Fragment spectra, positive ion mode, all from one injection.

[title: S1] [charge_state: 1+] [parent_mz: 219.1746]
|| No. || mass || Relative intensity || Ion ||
|| 1 || 57.0704 || 0.235 || C4H9+ ||
|| 2 || 81.0701 || 0.018 || C6H9+ ||
|| 3 || 82.9451 || 0.019 ||  ||
|| 4 || 83.0857 || 0.031 || C6H11+ ||
|| 5 || 90.9767 || 0.130 ||  ||
|| 6 || 99.0443 || 0.018 ||  ||
|| 7 || 105.0700 || 0.014 || C8H9+ ||
|| 8 || 119.0859 || 0.023 || C9H11+ ||
|| 9 || 121.1014 || 0.021 || C9H13+ (loss of C6H10O) ||
|| 10 || 123.0807 || 0.031 || C8H11O+ (loss of C7H12) ||
|| 11 || 135.0808 || 0.019 || C9H11O+ (loss of C6H12) ||
|| 12 || 135.1172 || 0.013 || C10H15+ (loss of C5H8O) ||
|| 13 || 145.1016 || 0.021 || C11H13+ (loss of C4H10O) ||
|| 14 || 147.1173 || 0.013 || C11H15+ (loss of C4H8O) ||
|| 15 || 159.1168 || 0.028 || C12H15+ (loss of C3H8O) ||
|| 16 || 161.1327 || 0.026 || C12H17+ (loss of C3H6O) ||
|| 17 || 163.0757 || 0.021 ||  ||
|| 18 || 163.1119 || 0.104 || C11H15O+ (loss of C4H8) ||
|| 19 || 177.1279 || 0.021 || C12H17O+ (loss of C3H6) ||
|| 20 || 189.1124 || 0.015 ||  ||
|| 21 || 203.1432 || 0.037 || C14H19O+ (loss of CH4) ||
|| 22 || 219.1746 || 1.000 || C15H23O+ (precursor) ||
END
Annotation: Likely formula C15H22O ([M+H]+, ion C15H23O+). (p = 0.88). RT = 3.7 min.
Possible structures (probability): 3,5-Di-tert-butylbenzaldehyde, CC(C)(C)c1cc(C=O)cc(C(C)(C)C)c1 as [M+H]+, p=19%; 3,5-Di-tert-butyl-4-hydroxybenzyl alcohol, CC(C)(C)c1cc(CO)cc(C(C)(C)C)c1O as [M+H-H2O]+, p=5%; not listed, p=76%

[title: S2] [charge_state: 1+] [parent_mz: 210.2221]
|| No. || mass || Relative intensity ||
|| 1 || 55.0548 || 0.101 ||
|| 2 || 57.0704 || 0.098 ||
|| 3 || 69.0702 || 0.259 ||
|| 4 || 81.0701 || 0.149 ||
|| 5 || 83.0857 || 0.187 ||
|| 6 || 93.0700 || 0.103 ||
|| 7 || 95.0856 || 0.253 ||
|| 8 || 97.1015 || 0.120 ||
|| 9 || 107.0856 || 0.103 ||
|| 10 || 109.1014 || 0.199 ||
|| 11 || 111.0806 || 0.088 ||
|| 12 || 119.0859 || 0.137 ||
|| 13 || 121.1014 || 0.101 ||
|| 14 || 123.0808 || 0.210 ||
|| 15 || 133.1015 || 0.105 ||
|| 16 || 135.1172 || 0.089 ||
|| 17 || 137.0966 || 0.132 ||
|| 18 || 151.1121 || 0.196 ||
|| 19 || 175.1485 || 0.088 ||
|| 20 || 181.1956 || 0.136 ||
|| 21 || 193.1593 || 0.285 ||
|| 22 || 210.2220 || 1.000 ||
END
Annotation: Tentative composition C14H28N+. This ion alone may not settle the call. RT = 3.8 min

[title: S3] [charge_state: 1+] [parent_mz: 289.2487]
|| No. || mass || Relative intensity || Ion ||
|| 1 || 81.0701 || 0.033 ||  ||
|| 2 || 163.1484 || 0.057 || C12H19+ ||
|| 3 || 180.1751 || 0.115 || C12H22N+ ||
|| 4 || 208.1702 || 0.075 || C13H22NO+ (loss of C2H11NO2) ||
|| 5 || 226.1804 || 1.000 || C13H24NO2+ (loss of C2H9NO) ||
|| 6 || 227.1839 || 0.159 ||  ||
|| 7 || 244.1910 || 0.063 || C13H26NO3+ (loss of C2H7N) ||
END
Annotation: Tentative composition C15H33N2O3+. (p = 0.61). RT = 3.8 min

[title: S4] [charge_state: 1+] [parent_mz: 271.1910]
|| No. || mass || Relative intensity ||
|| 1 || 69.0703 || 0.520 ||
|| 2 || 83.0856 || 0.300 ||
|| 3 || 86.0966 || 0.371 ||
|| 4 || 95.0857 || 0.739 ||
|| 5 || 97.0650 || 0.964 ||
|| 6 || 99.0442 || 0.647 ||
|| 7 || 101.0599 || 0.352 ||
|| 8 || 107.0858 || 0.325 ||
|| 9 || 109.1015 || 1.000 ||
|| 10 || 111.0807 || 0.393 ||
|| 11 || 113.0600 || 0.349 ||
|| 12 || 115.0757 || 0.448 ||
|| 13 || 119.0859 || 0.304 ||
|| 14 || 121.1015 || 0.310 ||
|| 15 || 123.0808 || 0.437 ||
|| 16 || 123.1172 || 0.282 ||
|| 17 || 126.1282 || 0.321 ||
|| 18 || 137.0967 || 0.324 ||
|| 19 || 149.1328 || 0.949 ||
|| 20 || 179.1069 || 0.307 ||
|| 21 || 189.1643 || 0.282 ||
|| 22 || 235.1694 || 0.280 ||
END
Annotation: Mass differences fit 2 H2O to 235.1694. Low-mass fragments fit 149.1328 C11H17+, 137.0967 C9H13O+, 126.1282 C8H16N+, 123.1172 C9H15+, 123.0808 C8H11O+, 121.1015 C9H13+, 115.0757 C6H11O2+, 113.0600 C6H9O2+, 111.0807 C7H11O+, 109.1015 C8H13+, 107.0858 C8H11+, 101.0599 C5H9O2+, 99.0442 C5H7O2+, 97.0650 C6H9O+, 95.0857 C7H11+, 86.0966 C5H12N+, 83.0856 C6H11+, 69.0703 C5H9+. Often a marker: 86.0966 (leucine or isoleucine immonium); isomers are possible. No confident formula. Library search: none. RT = 3.8 min

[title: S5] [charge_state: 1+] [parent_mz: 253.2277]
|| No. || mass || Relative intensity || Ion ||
|| 1 || 69.0703 || 0.106 || C5H9+ ||
|| 2 || 95.0857 || 0.255 || C7H11+ ||
|| 3 || 97.0650 || 0.234 || C6H9O+ ||
|| 4 || 99.0442 || 0.146 ||  ||
|| 5 || 107.0859 || 0.116 || C8H11+ ||
|| 6 || 109.1014 || 0.212 || C8H13+ ||
|| 7 || 119.0859 || 0.136 || C9H11+ ||
|| 8 || 121.1016 || 0.234 || C9H13+ ||
|| 9 || 123.0808 || 0.376 || C8H11O+ ||
|| 10 || 123.1173 || 0.099 || C9H15+ ||
|| 11 || 126.1281 || 0.254 || C8H16N+ ||
|| 12 || 135.1173 || 0.096 || C10H15+ ||
|| 13 || 137.0965 || 0.183 || C9H13O+ ||
|| 14 || 140.1438 || 1.000 || C9H18N+ ||
|| 15 || 141.0915 || 0.122 ||  ||
|| 16 || 159.1171 || 0.128 ||  ||
|| 17 || 169.1337 || 0.270 || C9H17N2O+ (loss of C6H12) ||
|| 18 || 177.1276 || 0.098 ||  ||
|| 19 || 183.1498 || 0.663 || C10H19N2O+ (loss of C5H10) ||
|| 20 || 210.2221 || 0.306 || C14H28N+ (loss of HNCO) ||
|| 21 || 237.1490 || 0.134 ||  ||
|| 22 || 253.2276 || 0.676 || C15H29N2O+ (precursor) ||
END
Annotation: Tentative composition C15H29N2O+. The call may need more than this one scan. (p = 0.78). RT = 3.8 min

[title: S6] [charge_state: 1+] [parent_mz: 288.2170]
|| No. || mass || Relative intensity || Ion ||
|| 1 || 83.0856 || 0.262 || C6H11+ ||
|| 2 || 90.9768 || 1.000 ||  ||
|| 3 || 95.0856 || 0.478 || C7H11+ ||
|| 4 || 97.0650 || 0.595 || C6H9O+ ||
|| 5 || 99.0442 || 0.283 || C5H7O2+ ||
|| 6 || 107.0857 || 0.249 || C8H11+ ||
|| 7 || 109.1015 || 0.760 || C8H13+ ||
|| 8 || 111.0807 || 0.280 || C7H11O+ ||
|| 9 || 113.0600 || 0.258 || C6H9O2+ ||
|| 10 || 115.0756 || 0.552 || C6H11O2+ ||
|| 11 || 119.0859 || 0.283 || C9H11+ ||
|| 12 || 149.1328 || 0.899 || C11H17+ ||
|| 13 || 179.1070 || 0.586 ||  ||
|| 14 || 189.1643 || 0.445 || C14H21+ (loss of CH9NO4) ||
|| 15 || 207.1750 || 0.266 || C14H23O+ (loss of CH7NO3) ||
|| 16 || 217.1591 || 0.360 || C15H21O+ (loss of H9NO3) ||
|| 17 || 220.9349 || 0.318 ||  ||
|| 18 || 225.1850 || 0.235 || C14H25O2+ (loss of CH5NO2) ||
|| 19 || 226.1803 || 0.794 || C13H24NO2+ (loss of C2H6O2) ||
|| 20 || 235.1696 || 0.388 || C15H23O2+ (loss of 2 H2O + NH3) ||
|| 21 || 253.1803 || 0.491 || C15H25O3+ (loss of H2O + NH3) ||
|| 22 || 271.1910 || 0.229 || C15H27O4+ (loss of NH3) ||
END
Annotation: Composition C15H30NO4+; not identified further. (p = 1.00). RT = 3.8 min

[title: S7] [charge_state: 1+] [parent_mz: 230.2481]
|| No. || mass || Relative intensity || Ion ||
|| 1 || 55.0547 || 0.025 || C4H7+ ||
|| 2 || 57.0704 || 0.042 || C4H9+ ||
|| 3 || 69.0703 || 0.087 || C5H9+ ||
|| 4 || 71.0858 || 0.025 || C5H11+ ||
|| 5 || 72.0811 || 0.058 || C4H10N+ ||
|| 6 || 81.0701 || 0.047 || C6H9+ ||
|| 7 || 83.0857 || 0.067 || C6H11+ ||
|| 8 || 90.0915 || 0.055 || C4H12NO+ ||
|| 9 || 95.0857 || 0.089 || C7H11+ ||
|| 10 || 97.0650 || 0.042 ||  ||
|| 11 || 97.1013 || 0.029 || C7H13+ ||
|| 12 || 109.1015 || 0.051 || C8H13+ ||
|| 13 || 121.1015 || 0.027 ||  ||
|| 14 || 126.1281 || 0.021 || C8H16N+ ||
|| 15 || 135.1171 || 0.027 ||  ||
|| 16 || 149.1329 || 0.023 ||  ||
|| 17 || 151.1484 || 0.183 ||  ||
|| 18 || 169.1588 || 0.024 ||  ||
|| 19 || 171.1171 || 0.022 ||  ||
|| 20 || 195.1389 || 0.046 ||  ||
|| 21 || 215.1647 || 0.035 ||  ||
|| 22 || 230.2481 || 1.000 || C14H32NO+ (precursor) ||
END
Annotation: Tentative composition C14H32NO+. (p = 0.86). RT = 3.8 min

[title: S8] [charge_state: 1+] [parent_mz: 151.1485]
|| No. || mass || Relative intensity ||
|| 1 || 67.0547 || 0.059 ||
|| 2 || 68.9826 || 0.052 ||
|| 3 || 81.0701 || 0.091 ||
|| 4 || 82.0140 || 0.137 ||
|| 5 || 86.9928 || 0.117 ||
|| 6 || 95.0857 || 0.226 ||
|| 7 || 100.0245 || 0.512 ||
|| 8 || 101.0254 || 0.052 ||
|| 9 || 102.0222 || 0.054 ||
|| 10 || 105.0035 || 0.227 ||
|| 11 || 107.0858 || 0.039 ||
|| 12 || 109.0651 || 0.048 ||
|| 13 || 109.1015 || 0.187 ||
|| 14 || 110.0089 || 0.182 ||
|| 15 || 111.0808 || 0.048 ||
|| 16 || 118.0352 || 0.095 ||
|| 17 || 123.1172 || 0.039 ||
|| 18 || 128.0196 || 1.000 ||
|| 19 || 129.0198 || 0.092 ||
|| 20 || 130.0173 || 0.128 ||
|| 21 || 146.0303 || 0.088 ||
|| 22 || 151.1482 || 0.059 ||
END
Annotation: Tentative composition C11H19+. Some main peaks are unassigned, so the spectrum may be mixed. RT = 3.8 min

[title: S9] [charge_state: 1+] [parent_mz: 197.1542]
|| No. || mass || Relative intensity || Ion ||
|| 1 || 55.0548 || 0.105 || C4H7+ ||
|| 2 || 57.0704 || 0.178 || C4H9+ ||
|| 3 || 69.0703 || 0.280 || C5H9+ ||
|| 4 || 81.0701 || 0.255 || C6H9+ ||
|| 5 || 83.0857 || 0.137 || C6H11+ ||
|| 6 || 95.0856 || 0.638 || C7H11+ ||
|| 7 || 102.0916 || 0.114 ||  ||
|| 8 || 107.0858 || 0.117 || C8H11+ (loss of C4H10O2) ||
|| 9 || 109.1015 || 0.338 || C8H13+ (loss of C4H8O2) ||
|| 10 || 111.0806 || 0.111 || C7H11O+ (loss of C5H10O) ||
|| 11 || 121.1016 || 0.270 || C9H13+ (loss of C3H8O2) ||
|| 12 || 123.0808 || 0.265 || C8H11O+ (loss of C4H10O) ||
|| 13 || 123.1171 || 0.180 || C9H15+ (loss of C3H6O2) ||
|| 14 || 137.0966 || 0.146 || C9H13O+ (loss of C3H8O) ||
|| 15 || 137.1330 || 0.245 || C10H17+ (loss of C2H4O2) ||
|| 16 || 139.0757 || 0.124 || C8H11O2+ (loss of C4H10) ||
|| 17 || 139.1123 || 0.091 || C9H15O+ (loss of C3H6O) ||
|| 18 || 151.1486 || 0.228 || C11H19+ (loss of CH2O2) ||
|| 19 || 154.1594 || 0.187 ||  ||
|| 20 || 158.1542 || 1.000 ||  ||
|| 21 || 163.1484 || 0.094 ||  ||
|| 22 || 179.1435 || 0.103 || C12H19O+ (loss of H2O) ||
END
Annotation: Composition C12H21O2+; not identified further. (p = 1.00). RT = 3.9 min

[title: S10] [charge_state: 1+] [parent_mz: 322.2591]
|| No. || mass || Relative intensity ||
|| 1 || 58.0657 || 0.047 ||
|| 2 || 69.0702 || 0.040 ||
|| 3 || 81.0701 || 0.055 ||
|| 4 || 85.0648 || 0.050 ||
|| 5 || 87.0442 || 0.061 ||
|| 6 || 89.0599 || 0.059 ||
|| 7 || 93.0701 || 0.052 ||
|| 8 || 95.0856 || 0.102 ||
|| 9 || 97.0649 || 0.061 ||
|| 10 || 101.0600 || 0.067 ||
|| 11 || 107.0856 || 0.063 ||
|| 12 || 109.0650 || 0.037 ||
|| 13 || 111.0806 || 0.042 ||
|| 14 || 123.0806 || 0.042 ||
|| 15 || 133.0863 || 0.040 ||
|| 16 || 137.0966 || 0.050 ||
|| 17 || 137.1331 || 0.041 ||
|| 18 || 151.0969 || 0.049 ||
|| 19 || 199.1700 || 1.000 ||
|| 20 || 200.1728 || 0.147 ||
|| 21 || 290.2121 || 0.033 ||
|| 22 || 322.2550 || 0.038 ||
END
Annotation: Composition C16H36NO5+; not identified further. Some main peaks are unassigned, so the spectrum may be mixed. RT = 3.9 min

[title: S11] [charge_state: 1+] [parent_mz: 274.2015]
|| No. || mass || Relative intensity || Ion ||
|| 1 || 69.0703 || 0.141 || C5H9+ ||
|| 2 || 81.0701 || 0.156 || C6H9+ ||
|| 3 || 83.0857 || 0.131 || C6H11+ ||
|| 4 || 85.0650 || 0.163 || C5H9O+ ||
|| 5 || 93.0701 || 0.100 || C7H9+ ||
|| 6 || 95.0856 || 0.256 || C7H11+ ||
|| 7 || 97.0649 || 0.149 || C6H9O+ ||
|| 8 || 97.1014 || 0.104 || C7H13+ ||
|| 9 || 99.0444 || 0.069 || C5H7O2+ ||
|| 10 || 99.0806 || 0.397 || C6H11O+ ||
|| 11 || 101.0600 || 0.137 || C5H9O2+ ||
|| 12 || 109.1016 || 0.183 || C8H13+ ||
|| 13 || 111.0807 || 0.074 || C7H11O+ ||
|| 14 || 113.0601 || 0.114 || C6H9O2+ ||
|| 15 || 121.1016 || 0.509 || C9H13+ ||
|| 16 || 123.0807 || 0.105 || C8H11O+ ||
|| 17 || 123.1173 || 0.242 || C9H15+ ||
|| 18 || 125.0967 || 0.149 || C8H13O+ ||
|| 19 || 127.1121 || 0.080 || C8H15O+ ||
|| 20 || 129.0702 || 0.129 || C10H9+ ||
|| 21 || 139.1123 || 0.156 || C9H15O+ ||
|| 22 || 158.9765 || 1.000 ||  ||
END
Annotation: Tentative composition C14H28NO4+. (p = 0.89). RT = 3.9 min

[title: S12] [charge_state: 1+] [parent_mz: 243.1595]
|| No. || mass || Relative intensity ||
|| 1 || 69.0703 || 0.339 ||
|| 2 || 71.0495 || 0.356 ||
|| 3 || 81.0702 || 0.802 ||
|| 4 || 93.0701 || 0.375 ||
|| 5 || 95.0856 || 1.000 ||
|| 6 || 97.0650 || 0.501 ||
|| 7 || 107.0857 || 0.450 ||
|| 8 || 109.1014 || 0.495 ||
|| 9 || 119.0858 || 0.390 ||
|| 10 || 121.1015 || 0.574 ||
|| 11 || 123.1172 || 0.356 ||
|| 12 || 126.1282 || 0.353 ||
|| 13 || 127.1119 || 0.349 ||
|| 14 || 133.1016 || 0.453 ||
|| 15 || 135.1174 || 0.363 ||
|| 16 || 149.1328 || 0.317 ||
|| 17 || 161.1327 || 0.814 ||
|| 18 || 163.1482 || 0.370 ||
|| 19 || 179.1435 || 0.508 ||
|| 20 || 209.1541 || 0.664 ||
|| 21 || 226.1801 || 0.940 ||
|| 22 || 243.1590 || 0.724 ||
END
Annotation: Mass differences fit CH2O2 + H2O to 179.1435. Low-mass fragments fit 163.1482 C12H19+, 149.1328 C11H17+, 135.1174 C10H15+, 127.1119 C8H15O+, 126.1282 C8H16N+, 123.1172 C9H15+, 121.1015 C9H13+, 109.1014 C8H13+, 107.0857 C8H11+, 97.0650 C6H9O+, 95.0856 C7H11+, 93.0701 C7H9+, 81.0702 C6H9+, 71.0495 C4H7O+, 69.0703 C5H9+. No confident formula. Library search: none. RT = 3.9 min

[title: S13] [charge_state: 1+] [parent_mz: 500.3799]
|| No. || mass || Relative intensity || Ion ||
|| 1 || 57.0340 || 0.081 || C3H5O+ ||
|| 2 || 59.0496 || 1.000 || C3H7O+ ||
|| 3 || 60.0530 || 0.031 ||  ||
|| 4 || 115.0756 || 0.044 || C6H11O2+ ||
|| 5 || 117.0701 || 0.089 || C9H9+ ||
|| 6 || 117.0912 || 0.285 || C6H13O2+ ||
|| 7 || 141.0187 || 0.190 || C6H5O4+ ||
|| 8 || 145.0653 || 0.108 || C10H9O+ ||
|| 9 || 175.1333 || 0.099 || C9H19O3+ ||
|| 10 || 273.0234 || 0.054 ||  ||
|| 11 || 291.0334 || 0.055 ||  ||
END
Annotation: Tentatively PPG (8), CC(O)COC(C)COC(C)COC(C)COC(C)COC(C)COC(C)COC(C)CO (C24H50O9, [M+NH4]+). Likely class: Organooxygen compounds. (p = 0.69). RT = 3.9 min.
Possible structures for C24H50O9 [M+NH4]+ (probability): PPG (8), CC(O)COC(C)COC(C)COC(C)COC(C)COC(C)COC(C)COC(C)CO, p=69%; CC(O)COC(C)COC(C)COC(C)COCC(C)OCC(C)OCC(C)OCC(C)O, p=6%; not listed, p=25%

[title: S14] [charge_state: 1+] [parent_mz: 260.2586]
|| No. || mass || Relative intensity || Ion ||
|| 1 || 55.0548 || 0.077 || C4H7+ ||
|| 2 || 57.0704 || 0.069 || C4H9+ ||
|| 3 || 67.0546 || 0.053 || C5H7+ ||
|| 4 || 69.0703 || 0.061 || C5H9+ ||
|| 5 || 73.0651 || 0.209 || C4H9O+ ||
|| 6 || 81.0701 || 0.084 || C6H9+ ||
|| 7 || 83.0857 || 0.058 || C6H11+ ||
|| 8 || 88.0758 || 0.086 || C4H10NO+ ||
|| 9 || 95.0857 || 0.148 || C7H11+ ||
|| 10 || 106.0864 || 0.071 || C4H12NO2+ ||
|| 11 || 109.1016 || 0.105 || C8H13+ ||
|| 12 || 113.0598 || 0.049 ||  ||
|| 13 || 121.1014 || 0.078 || C9H13+ ||
|| 14 || 123.0809 || 0.046 ||  ||
|| 15 || 153.1275 || 0.050 ||  ||
|| 16 || 161.1327 || 0.084 ||  ||
|| 17 || 179.1432 || 0.065 ||  ||
|| 18 || 203.1797 || 0.117 ||  ||
|| 19 || 225.1488 || 0.050 ||  ||
|| 20 || 243.1593 || 0.195 ||  ||
|| 21 || 244.1629 || 0.059 ||  ||
|| 22 || 260.2587 || 1.000 || C15H34NO2+ (precursor) ||
END
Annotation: Tentative composition C15H34NO2+. (p = 0.88). RT = 3.9 min

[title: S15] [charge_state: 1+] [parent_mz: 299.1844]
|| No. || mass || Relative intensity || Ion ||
|| 1 || 69.0703 || 0.175 || C5H9+ ||
|| 2 || 73.0400 || 0.156 ||  ||
|| 3 || 81.0702 || 0.239 || C6H9+ ||
|| 4 || 83.0858 || 0.124 || C6H11+ ||
|| 5 || 85.0286 || 0.127 || C4H5O2+ ||
|| 6 || 95.0857 || 0.339 || C7H11+ ||
|| 7 || 97.0649 || 0.283 || C6H9O+ ||
|| 8 || 99.0442 || 0.152 || C5H7O2+ ||
|| 9 || 107.0857 || 0.148 || C8H11+ ||
|| 10 || 109.0651 || 0.218 || C7H9O+ ||
|| 11 || 109.1015 || 0.275 || C8H13+ ||
|| 12 || 111.0442 || 0.336 || C6H7O2+ ||
|| 13 || 113.0598 || 0.123 || C6H9O2+ ||
|| 14 || 121.1016 || 0.245 || C9H13+ ||
|| 15 || 123.0808 || 0.453 || C8H11O+ ||
|| 16 || 123.1171 || 0.176 || C9H15+ ||
|| 17 || 137.0966 || 0.231 || C9H13O+ ||
|| 18 || 165.0915 || 0.109 ||  ||
|| 19 || 249.1486 || 0.160 ||  ||
|| 20 || 265.1801 || 0.196 ||  ||
|| 21 || 269.2596 || 0.139 ||  ||
|| 22 || 299.1836 || 1.000 || C14H28NaO5+ (precursor) ||
END
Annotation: Tentative composition C14H28NaO5+. This ion alone may not settle the call. (p = 0.55). RT = 4.0 min

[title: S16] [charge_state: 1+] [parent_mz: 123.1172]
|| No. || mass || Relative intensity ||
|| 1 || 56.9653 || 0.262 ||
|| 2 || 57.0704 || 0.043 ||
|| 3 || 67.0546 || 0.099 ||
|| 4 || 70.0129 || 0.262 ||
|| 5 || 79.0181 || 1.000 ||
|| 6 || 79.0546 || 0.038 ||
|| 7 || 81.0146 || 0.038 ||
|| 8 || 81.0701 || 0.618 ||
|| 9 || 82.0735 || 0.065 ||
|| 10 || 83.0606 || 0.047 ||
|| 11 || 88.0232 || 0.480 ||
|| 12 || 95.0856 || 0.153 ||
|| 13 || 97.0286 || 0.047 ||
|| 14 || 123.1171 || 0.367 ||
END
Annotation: Tentative composition C9H15+. RT = 4.0 min

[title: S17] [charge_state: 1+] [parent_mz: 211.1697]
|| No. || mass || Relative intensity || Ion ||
|| 1 || 55.0548 || 0.266 || C4H7+ ||
|| 2 || 67.0546 || 0.376 || C5H7+ ||
|| 3 || 69.0703 || 0.419 || C5H9+ ||
|| 4 || 73.0400 || 0.277 ||  ||
|| 5 || 81.0701 || 0.563 || C6H9+ ||
|| 6 || 83.0857 || 0.479 || C6H11+ ||
|| 7 || 93.0699 || 0.250 || C7H9+ ||
|| 8 || 95.0856 || 1.000 || C7H11+ ||
|| 9 || 97.1013 || 0.291 || C7H13+ ||
|| 10 || 107.0857 || 0.289 || C8H11+ ||
|| 11 || 109.1014 || 0.673 || C8H13+ ||
|| 12 || 111.0808 || 0.242 || C7H11O+ ||
|| 13 || 119.0858 || 0.409 ||  ||
|| 14 || 121.1014 || 0.267 || C9H13+ (loss of C4H10O2) ||
|| 15 || 123.0807 || 0.678 || C8H11O+ (loss of C5H12O) ||
|| 16 || 133.1015 || 0.314 || C10H13+ (loss of C3H10O2) ||
|| 17 || 135.1171 || 0.189 || C10H15+ (loss of C3H8O2) ||
|| 18 || 137.0966 || 0.269 || C9H13O+ (loss of C4H10O) ||
|| 19 || 170.1906 || 0.243 ||  ||
|| 20 || 175.1485 || 0.572 || C13H19+ (loss of 2 H2O) ||
|| 21 || 193.1593 || 0.563 || C13H21O+ (loss of H2O) ||
|| 22 || 211.1699 || 0.203 || C13H23O2+ (precursor) ||
END
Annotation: Likely formula C13H22O2 ([M+H]+, ion C13H23O2+). (p = 0.79). RT = 4.0 min

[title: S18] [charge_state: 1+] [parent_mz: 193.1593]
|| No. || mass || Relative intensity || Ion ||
|| 1 || 58.0657 || 0.389 ||  ||
|| 2 || 69.0702 || 0.155 || C5H9+ ||
|| 3 || 81.0701 || 0.343 || C6H9+ ||
|| 4 || 83.0858 || 0.160 || C6H11+ ||
|| 5 || 89.0598 || 0.147 ||  ||
|| 6 || 93.0700 || 0.313 || C7H9+ ||
|| 7 || 95.0857 || 0.624 || C7H11+ (loss of C6H10O) ||
|| 8 || 107.0858 || 0.470 || C8H11+ (loss of C5H10O) ||
|| 9 || 109.1016 || 0.246 || C8H13+ (loss of C5H8O) ||
|| 10 || 119.0494 || 0.272 ||  ||
|| 11 || 119.0858 || 0.264 || C9H11+ (loss of C4H10O) ||
|| 12 || 121.1015 || 0.497 || C9H13+ (loss of C4H8O) ||
|| 13 || 130.0172 || 0.178 ||  ||
|| 14 || 133.1014 || 0.280 || C10H13+ (loss of C3H8O) ||
|| 15 || 135.0444 || 0.975 ||  ||
|| 16 || 135.1172 || 0.579 || C10H15+ (loss of C3H6O) ||
|| 17 || 137.0965 || 0.224 || C9H13O+ (loss of C4H8) ||
|| 18 || 147.1171 || 0.173 || C11H15+ (loss of C2H6O) ||
|| 19 || 149.1328 || 0.205 || C11H17+ (loss of C2H4O) ||
|| 20 || 175.1486 || 0.534 || C13H19+ (loss of H2O) ||
|| 21 || 177.1642 || 1.000 ||  ||
|| 22 || 193.1593 || 0.662 || C13H21O+ (precursor) ||
END
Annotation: Composition C13H21O+; not identified further. Possibly formed in the source. (p = 0.97). RT = 4.0 min

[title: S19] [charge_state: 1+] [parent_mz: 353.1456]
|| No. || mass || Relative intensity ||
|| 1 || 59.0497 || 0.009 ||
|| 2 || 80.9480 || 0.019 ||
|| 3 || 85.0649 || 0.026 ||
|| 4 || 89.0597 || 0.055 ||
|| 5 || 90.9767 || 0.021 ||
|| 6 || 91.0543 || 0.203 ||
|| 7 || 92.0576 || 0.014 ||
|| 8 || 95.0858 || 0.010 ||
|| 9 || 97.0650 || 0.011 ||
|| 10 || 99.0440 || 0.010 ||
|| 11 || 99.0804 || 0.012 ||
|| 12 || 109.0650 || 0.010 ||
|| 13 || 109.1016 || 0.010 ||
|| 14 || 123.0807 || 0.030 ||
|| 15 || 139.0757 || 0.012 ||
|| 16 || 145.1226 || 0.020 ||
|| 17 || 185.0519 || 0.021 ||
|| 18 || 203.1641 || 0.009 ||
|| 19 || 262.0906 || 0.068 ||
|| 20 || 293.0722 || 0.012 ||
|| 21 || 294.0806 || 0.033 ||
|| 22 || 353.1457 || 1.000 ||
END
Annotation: [M]+ of C25H22P, probably Benzyltriphenylphosphonium, c1ccc(C[P+](c2ccccc2)(c2ccccc2)c2ccccc2)cc1. RT = 4.0 min

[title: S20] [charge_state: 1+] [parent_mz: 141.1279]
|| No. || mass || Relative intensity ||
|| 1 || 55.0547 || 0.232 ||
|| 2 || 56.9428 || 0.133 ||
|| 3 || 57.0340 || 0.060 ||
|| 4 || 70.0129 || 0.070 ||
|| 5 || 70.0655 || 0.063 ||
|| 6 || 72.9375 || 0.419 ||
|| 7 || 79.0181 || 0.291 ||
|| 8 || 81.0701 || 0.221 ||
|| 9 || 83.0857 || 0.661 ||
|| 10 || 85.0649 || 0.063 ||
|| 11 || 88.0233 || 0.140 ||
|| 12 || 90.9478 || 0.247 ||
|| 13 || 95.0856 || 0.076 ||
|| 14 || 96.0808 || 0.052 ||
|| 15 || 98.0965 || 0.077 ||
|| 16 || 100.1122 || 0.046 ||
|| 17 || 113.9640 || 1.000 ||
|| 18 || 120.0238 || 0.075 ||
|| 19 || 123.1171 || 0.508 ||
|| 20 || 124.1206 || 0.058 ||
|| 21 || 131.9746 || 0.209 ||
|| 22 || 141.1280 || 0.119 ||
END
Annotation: Likely formula C9H16O ([M+H]+, ion C9H17O+). Some main peaks are unassigned, so the spectrum may be mixed. RT = 4.0 min

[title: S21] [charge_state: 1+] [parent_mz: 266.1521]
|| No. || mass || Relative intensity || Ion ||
|| 1 || 57.0704 || 0.078 || C4H9+ ||
|| 2 || 59.0496 || 0.806 || C3H7O+ ||
|| 3 || 67.0547 || 0.072 || C5H7+ ||
|| 4 || 69.0703 || 0.094 || C5H9+ ||
|| 5 || 81.0701 || 0.124 || C6H9+ ||
|| 6 || 93.0702 || 0.095 || C7H9+ ||
|| 7 || 95.0856 || 0.139 || C7H11+ ||
|| 8 || 109.0650 || 0.119 || C7H9O+ ||
|| 9 || 109.1014 || 0.110 || C8H13+ ||
|| 10 || 110.0968 || 0.093 || C7H12N+ ||
|| 11 || 119.0858 || 0.235 || C9H11+ ||
|| 12 || 121.1017 || 0.171 || C9H13+ ||
|| 13 || 123.0807 || 0.229 || C8H11O+ ||
|| 14 || 147.1172 || 0.090 || C11H15+ ||
|| 15 || 153.1026 || 0.084 ||  ||
|| 16 || 165.1273 || 0.072 || C11H17O+ ||
|| 17 || 169.0862 || 0.089 ||  ||
|| 18 || 203.1436 || 0.074 ||  ||
|| 19 || 249.1488 || 0.100 ||  ||
|| 20 || 249.1851 || 0.105 ||  ||
|| 21 || 250.1779 || 1.000 ||  ||
|| 22 || 266.1522 || 0.124 || C13H25KNO2+ (precursor) ||
END
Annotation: Composition C13H25KNO2+; not identified further. Likely class: Fatty Acyls. This ion alone may not settle the call. (p = 0.94). RT = 4.0 min

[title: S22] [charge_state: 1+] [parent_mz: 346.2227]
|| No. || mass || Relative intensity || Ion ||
|| 1 || 57.0340 || 0.118 || C3H5O+ ||
|| 2 || 67.0547 || 0.117 || C5H7+ ||
|| 3 || 69.0703 || 0.208 || C5H9+ ||
|| 4 || 80.9481 || 0.148 ||  ||
|| 5 || 81.0702 || 0.120 || C6H9+ ||
|| 6 || 85.1014 || 0.187 || C6H13+ ||
|| 7 || 95.0856 || 0.211 || C7H11+ ||
|| 8 || 97.0650 || 0.271 || C6H9O+ ||
|| 9 || 99.0442 || 0.215 || C5H7O2+ ||
|| 10 || 99.0805 || 0.133 || C6H11O+ ||
|| 11 || 101.0598 || 0.165 || C5H9O2+ ||
|| 12 || 109.0652 || 0.112 || C7H9O+ ||
|| 13 || 109.1014 || 0.154 || C8H13+ ||
|| 14 || 111.0808 || 0.163 || C7H11O+ ||
|| 15 || 113.0600 || 0.255 || C6H9O2+ ||
|| 16 || 113.0963 || 0.252 || C7H13O+ ||
|| 17 || 121.1016 || 0.159 || C9H13+ ||
|| 18 || 123.0808 || 0.222 || C8H11O+ ||
|| 19 || 139.1123 || 0.168 || C9H15O+ ||
|| 20 || 185.1178 || 0.120 || C10H17O3+ ||
|| 21 || 277.2163 || 0.290 ||  ||
|| 22 || 295.2272 || 1.000 ||  ||
END
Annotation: Likely formula C17H28O6 ([M+NH4]+, ion C17H32NO6+). A better scan would help confirm this. (p = 0.80). RT = 4.1 min

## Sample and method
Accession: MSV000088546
